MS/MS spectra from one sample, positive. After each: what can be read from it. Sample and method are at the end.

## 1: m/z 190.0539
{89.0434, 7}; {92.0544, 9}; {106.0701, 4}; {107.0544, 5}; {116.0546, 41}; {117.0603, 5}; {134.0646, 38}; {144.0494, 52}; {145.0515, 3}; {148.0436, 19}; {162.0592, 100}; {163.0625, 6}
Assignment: Likely metal adduct ion. Confidence 0.68. tR 157 s.

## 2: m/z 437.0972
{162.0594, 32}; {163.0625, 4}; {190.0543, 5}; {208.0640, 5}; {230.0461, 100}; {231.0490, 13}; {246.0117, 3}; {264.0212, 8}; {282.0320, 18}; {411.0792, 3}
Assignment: Ion formula probably C20H18N2NaO8+. Confidence 0.87. tR 159 s.
Fragment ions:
  230.0461: C12H8NO4+

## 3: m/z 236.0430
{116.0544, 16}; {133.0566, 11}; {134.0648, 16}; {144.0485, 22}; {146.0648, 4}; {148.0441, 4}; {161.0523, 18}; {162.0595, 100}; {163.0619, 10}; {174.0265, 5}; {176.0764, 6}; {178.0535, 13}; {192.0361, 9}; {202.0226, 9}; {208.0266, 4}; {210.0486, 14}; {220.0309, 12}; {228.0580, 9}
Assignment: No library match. Candidate ion formulas, none certain: C8H14NO3S2+ (59% of fragment height). tR 159 s.

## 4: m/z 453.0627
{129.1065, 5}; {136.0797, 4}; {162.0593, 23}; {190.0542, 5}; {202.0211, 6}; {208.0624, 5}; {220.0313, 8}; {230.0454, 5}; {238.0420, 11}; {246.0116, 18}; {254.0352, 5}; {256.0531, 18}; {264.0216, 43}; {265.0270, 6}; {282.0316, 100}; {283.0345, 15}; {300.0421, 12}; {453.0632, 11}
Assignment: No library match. Candidate ion formulas, none certain: C18H17N2O10S+ (94% of fragment height). tR 160 s.

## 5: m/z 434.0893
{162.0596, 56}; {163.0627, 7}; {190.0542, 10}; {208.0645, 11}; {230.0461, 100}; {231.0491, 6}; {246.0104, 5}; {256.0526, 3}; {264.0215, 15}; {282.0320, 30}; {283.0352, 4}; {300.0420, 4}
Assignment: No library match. Candidate ion formulas, none certain: C15H20N3O10S+ (94% of fragment height). tR 160 s.

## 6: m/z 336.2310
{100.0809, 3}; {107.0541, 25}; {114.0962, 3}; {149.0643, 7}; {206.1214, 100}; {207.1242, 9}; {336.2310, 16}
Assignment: Ion formula probably C18H30N3O3+. This scan alone may not settle the call. Much of the strong signal is not assigned to this ion. tR 161 s.

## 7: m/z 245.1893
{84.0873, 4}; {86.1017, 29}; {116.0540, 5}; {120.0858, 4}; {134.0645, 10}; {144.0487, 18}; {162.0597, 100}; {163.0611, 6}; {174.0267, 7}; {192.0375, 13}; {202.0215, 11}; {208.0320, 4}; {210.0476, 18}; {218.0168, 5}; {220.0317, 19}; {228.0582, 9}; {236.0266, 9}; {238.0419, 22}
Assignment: Ion formula probably C12H25N2O3+. This scan alone may not settle the call. Much of the strong signal is not assigned to this ion. tR 163 s.

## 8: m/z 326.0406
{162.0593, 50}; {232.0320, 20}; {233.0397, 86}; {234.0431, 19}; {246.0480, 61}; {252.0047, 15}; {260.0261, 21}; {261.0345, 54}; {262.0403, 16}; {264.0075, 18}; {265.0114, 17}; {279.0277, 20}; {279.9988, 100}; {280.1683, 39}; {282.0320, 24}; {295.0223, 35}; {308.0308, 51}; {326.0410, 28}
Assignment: Ion formula C11H12N5O3S2+; adduct and structure open. tR 163 s.

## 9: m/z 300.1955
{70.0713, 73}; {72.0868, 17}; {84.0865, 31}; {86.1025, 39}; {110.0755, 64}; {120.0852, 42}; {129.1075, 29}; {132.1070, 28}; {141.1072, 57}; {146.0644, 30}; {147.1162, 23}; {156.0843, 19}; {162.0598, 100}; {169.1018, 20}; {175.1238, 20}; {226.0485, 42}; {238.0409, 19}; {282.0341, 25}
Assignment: Ion formula probably C14H26N3O4+. This scan alone may not settle the call. Much of the strong signal is not assigned to this ion. tR 164 s.

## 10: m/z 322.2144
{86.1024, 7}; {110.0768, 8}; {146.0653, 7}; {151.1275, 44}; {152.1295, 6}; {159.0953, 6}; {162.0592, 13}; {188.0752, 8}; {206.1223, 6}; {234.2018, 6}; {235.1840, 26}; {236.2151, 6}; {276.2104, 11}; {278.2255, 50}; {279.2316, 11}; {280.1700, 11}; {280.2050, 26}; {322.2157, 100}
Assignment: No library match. No confident formula. Precursor loses C2H2O to 280.2050, CO2 to 278.2255, CH2O2 to 276.2104, C3H2O3 to 236.2151. tR 166 s.

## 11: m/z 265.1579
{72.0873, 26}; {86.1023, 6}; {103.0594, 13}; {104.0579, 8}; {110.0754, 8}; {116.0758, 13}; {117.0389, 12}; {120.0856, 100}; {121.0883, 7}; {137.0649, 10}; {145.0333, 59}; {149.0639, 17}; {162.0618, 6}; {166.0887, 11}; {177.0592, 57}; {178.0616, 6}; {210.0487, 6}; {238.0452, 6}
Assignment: C14H21N2O3+; most likely C14H20N2O3 as [M+H]+. No structure assigned. Much of the strong signal is not assigned to this ion. tR 167 s.

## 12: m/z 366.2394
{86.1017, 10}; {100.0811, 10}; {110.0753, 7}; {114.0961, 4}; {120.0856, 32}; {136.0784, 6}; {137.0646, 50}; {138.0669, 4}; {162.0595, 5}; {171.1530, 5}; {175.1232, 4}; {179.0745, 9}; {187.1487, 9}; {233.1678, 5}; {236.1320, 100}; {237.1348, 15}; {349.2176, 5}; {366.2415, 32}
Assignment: C19H32N3O4+; most likely C19H31N3O4 as [M+H]+. No structure assigned. tR 170 s.

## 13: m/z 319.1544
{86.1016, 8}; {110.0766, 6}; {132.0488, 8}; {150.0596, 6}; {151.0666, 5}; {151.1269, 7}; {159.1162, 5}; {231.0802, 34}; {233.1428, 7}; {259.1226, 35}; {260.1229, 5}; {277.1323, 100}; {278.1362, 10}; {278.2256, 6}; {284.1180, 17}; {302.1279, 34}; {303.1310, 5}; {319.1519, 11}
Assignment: Ion formula probably C14H19N6O3+. This scan alone may not settle the call. Confidence 0.75. tR 171 s.
Fragment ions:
  319.1519: precursor
  302.1279: C14H16N5O3+
  284.1180: C14H14N5O2+
  277.1323: C13H17N4O3+
  259.1226: C13H15N4O2+
  233.1428: C12H17N4O+

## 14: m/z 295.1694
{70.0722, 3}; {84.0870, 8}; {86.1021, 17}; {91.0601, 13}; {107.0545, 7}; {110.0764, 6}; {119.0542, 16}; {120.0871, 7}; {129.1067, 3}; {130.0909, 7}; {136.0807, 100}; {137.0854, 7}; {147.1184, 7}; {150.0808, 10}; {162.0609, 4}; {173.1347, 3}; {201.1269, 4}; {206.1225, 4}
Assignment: Ion formula probably C15H23N2O4+. This scan alone may not settle the call. Much of the strong signal is not assigned to this ion. tR 171 s.

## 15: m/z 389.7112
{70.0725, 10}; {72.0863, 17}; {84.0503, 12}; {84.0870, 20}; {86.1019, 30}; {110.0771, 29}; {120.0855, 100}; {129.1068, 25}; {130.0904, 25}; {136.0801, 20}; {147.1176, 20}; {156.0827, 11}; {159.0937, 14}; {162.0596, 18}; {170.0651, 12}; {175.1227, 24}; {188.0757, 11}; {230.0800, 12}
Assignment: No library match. No confident formula. Small ions: 156.0827 C11H10N+, 147.1176 C11H15+. tR 172 s.

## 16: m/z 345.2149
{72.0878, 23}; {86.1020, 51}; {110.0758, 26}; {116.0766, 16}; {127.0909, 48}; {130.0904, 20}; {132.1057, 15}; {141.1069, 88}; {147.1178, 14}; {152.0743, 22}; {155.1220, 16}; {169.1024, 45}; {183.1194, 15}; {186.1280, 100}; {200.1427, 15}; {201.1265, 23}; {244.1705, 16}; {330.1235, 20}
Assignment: Ion formula C15H29N4O5+; adduct and structure open. This scan alone may not settle the call. Much of the strong signal is not assigned to this ion. tR 175 s.

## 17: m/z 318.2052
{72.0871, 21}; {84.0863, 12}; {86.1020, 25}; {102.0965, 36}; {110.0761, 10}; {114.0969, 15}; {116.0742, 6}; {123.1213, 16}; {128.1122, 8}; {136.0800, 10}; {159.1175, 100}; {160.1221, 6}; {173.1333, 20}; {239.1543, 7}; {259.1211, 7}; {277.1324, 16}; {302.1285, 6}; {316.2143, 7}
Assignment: Ion formula C14H28N3O5+; adduct and structure open. This scan alone may not settle the call. Much of the strong signal is not assigned to this ion. tR 175 s.

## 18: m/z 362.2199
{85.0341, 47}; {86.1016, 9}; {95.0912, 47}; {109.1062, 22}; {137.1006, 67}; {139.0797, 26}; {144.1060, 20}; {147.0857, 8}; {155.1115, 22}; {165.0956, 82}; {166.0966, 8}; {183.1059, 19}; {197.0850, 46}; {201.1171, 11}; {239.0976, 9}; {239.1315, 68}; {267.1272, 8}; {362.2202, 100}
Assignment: Ion formula probably C17H32NO7+. Much of the strong signal is not assigned to this ion. tR 178 s.

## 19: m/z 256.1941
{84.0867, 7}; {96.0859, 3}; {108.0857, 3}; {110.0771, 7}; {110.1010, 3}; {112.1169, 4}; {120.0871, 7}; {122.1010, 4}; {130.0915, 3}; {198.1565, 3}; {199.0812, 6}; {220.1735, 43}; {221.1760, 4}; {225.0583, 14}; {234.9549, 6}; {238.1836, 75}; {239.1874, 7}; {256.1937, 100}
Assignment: C14H26NO3+; most likely C14H25NO3 as [M+H]+. No structure assigned. This scan alone may not settle the call. Confidence 0.86. tR 178 s.
Fragment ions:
  256.1937: precursor
  238.1836: C14H24NO2+

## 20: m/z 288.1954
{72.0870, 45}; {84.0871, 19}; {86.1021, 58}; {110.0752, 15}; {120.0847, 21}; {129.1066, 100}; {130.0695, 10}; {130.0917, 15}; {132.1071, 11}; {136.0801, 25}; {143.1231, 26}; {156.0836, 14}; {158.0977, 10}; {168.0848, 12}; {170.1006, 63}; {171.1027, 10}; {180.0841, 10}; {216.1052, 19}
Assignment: C13H26N3O4+; most likely C13H25N3O4 as [M+H]+. No structure assigned. Much of the strong signal is not assigned to this ion. tR 178 s.

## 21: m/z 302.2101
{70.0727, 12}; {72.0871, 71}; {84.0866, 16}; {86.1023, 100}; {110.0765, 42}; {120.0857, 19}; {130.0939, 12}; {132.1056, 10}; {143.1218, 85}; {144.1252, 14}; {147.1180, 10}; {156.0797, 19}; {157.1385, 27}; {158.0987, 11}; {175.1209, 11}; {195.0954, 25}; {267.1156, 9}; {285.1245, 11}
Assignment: Ion formula probably C14H28N3O4+. Much of the strong signal is not assigned to this ion. tR 178 s.

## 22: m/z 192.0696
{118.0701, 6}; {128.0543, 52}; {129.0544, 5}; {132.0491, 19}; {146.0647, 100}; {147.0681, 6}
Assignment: Tentatively N-acetyl-dl-methionine, CSCCC(NC(C)=O)C(=O)O (C7H13NO3S, [M+H]+). Class: Carboxylic acids and derivatives. Confidence 0.52. tR 182 s.
Candidates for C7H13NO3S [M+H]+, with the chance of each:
  N-acetyl-dl-methionine, CSCCC(NC(C)=O)C(=O)O: 52%
  CC(=O)CNC(CCS)C(=O)O: 5%
  not listed: 43%
Fragment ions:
  146.0647: C6H12NOS+
  132.0491: C5H10NOS+
  129.0544: C6H9O3+
  128.0543: C6H10NS+
  118.0701: C5H12NS+

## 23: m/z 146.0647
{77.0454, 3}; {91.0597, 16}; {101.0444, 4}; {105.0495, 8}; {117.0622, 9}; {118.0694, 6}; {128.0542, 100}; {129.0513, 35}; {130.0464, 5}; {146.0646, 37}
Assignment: C6H12NOS+; most likely C6H11NOS as [M+H]+. No structure assigned. This scan alone may not settle the call. Confidence 0.79. tR 183 s.
Fragment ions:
  146.0646: precursor
  128.0542: C6H10NS+
  118.0694: C5H12NS+

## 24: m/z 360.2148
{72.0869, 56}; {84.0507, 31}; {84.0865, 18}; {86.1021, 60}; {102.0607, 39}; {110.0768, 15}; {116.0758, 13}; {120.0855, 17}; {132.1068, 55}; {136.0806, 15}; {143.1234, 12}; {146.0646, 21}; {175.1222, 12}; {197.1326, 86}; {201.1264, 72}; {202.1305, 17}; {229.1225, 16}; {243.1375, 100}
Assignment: C16H30N3O6+; most likely C16H29N3O6 as [M+H]+. No structure assigned. tR 186 s.

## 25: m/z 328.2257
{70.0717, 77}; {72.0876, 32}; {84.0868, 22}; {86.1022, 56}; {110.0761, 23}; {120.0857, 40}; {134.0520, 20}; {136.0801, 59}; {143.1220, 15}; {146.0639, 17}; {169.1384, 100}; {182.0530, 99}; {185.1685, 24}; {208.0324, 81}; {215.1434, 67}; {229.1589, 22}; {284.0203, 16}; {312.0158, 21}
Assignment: Ion formula probably C16H30N3O4+. This scan alone may not settle the call. Much of the strong signal is not assigned to this ion. tR 187 s.

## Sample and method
Organism or sample type: Mus musculus
Acquired on: impact
Sample: health: healthy; time: day 10 post-infection; extract: 50% methanol; method: LC-MS C18 positive ESI, maXis Impact; latitude and longitude as deposited: 32.84 N, 117.26 W; infection phase: post; treatment: uninfected control; material: feces
Repository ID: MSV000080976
